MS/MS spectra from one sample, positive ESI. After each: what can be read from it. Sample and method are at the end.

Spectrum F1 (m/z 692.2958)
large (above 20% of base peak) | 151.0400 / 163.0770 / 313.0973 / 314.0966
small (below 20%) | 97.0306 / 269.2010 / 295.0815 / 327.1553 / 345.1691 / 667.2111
Best ion formula, uncertain: C34H46NO14+. This scan alone may not settle the call. Estimated probability 0.76. Observed at 3.6 min.
Peak assignments: 345.1691 C20H25O5+ | 295.0815 C14H15O7+ | 151.0400 C8H7O3+

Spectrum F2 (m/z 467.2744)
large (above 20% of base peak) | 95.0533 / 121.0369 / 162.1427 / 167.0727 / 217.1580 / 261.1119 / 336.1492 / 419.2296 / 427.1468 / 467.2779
Unknown. Observed at 4.2 min.

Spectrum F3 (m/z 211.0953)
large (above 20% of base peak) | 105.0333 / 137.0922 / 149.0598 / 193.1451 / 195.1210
Best ion formula, uncertain: C11H15O4+. This spectrum alone may not be enough to confirm it. Estimated probability 0.64. Observed at 4.6 min.
Peak assignments: 149.0598 C9H9O2+ loss of C2H6O2 | 105.0333 C7H5O+
Candidates for C11H14O4 [M+H]+, with the chance of each: 2-(2-Hydroxyethoxy)ethyl benzoate, O=C(OCCOCCO)c1ccccc1: 0.42 | not listed: 0.58

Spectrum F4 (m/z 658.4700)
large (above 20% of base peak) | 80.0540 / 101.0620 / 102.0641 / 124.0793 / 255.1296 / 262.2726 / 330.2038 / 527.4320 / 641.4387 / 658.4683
Precursor loses NH3 to 641.4387. Observed at 5.9 min.

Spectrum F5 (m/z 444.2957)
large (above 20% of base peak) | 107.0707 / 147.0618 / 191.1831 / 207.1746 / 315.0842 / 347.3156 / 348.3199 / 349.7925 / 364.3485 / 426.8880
Ion formula C20H46NO7S+; adduct and structure open. This scan alone may not settle the call. Observed at 7.0 min.

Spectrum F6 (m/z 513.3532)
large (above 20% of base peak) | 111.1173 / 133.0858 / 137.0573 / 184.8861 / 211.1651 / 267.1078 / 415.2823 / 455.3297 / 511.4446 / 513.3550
Low-mass fragments fit 111.1173 C8H15+. Observed at 7.8 min.

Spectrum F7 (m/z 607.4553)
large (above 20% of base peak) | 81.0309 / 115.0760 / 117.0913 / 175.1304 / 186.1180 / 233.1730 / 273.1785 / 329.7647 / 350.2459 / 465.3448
No confident match or formula. Observed at 7.8 min.

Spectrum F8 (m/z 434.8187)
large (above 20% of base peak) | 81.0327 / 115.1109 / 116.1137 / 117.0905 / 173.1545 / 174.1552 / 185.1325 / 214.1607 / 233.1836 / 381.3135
Low-mass fragments fit 173.1545 C10H21O2+. Observed at 7.9 min.

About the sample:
Sample origin: Homo sapiens
Acquired on: maXis
Study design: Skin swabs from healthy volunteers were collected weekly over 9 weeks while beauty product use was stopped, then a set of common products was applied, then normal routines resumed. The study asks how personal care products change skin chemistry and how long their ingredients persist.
Treatment: common beauty products applied
Time: week 5.5
Material: skin swab, Arm
Clinical group: healthy
Method: C18 positive ESI, maXis Q-TOF
Dataset: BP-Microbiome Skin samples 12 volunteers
